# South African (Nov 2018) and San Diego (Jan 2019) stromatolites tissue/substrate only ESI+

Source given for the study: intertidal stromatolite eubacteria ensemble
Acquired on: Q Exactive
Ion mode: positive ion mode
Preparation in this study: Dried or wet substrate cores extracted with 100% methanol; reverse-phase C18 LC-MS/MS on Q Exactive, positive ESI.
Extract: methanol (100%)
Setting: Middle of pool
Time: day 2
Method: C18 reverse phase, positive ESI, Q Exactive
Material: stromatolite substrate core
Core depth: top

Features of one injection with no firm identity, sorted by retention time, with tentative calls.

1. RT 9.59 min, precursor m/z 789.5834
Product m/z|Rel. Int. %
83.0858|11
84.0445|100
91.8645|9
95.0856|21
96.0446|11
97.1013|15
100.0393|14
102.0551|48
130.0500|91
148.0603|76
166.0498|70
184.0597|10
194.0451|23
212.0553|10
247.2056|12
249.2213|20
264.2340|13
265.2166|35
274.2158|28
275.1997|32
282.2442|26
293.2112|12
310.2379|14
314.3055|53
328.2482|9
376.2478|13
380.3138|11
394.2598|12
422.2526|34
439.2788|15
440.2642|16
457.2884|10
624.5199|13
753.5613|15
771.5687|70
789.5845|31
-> Precursor loses 2 H2O to 753.5613. Low-mass fragments fit 130.0500 C5H8NO3+, 102.0551 C4H8NO2+, 100.0393 C4H6NO2+, 97.1013 C7H13+, 96.0446 C5H6NO+, 95.0856 C7H11+, 84.0445 C4H6NO+, 83.0858 C6H11+.

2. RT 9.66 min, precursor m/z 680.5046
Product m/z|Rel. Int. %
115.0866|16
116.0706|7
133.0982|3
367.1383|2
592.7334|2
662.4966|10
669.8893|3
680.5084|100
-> Best ion formula, uncertain: C37H71NNaO8+. Another ion of the same compound would help confirm this.

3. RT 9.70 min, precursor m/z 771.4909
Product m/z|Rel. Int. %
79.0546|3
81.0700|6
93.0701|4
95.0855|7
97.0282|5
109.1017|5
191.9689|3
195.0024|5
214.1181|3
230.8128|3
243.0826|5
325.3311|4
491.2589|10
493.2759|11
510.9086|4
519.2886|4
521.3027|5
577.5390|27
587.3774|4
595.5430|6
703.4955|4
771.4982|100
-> Best ion formula, uncertain: C43H73NaO8P+. Another ion of the same compound would help confirm this.
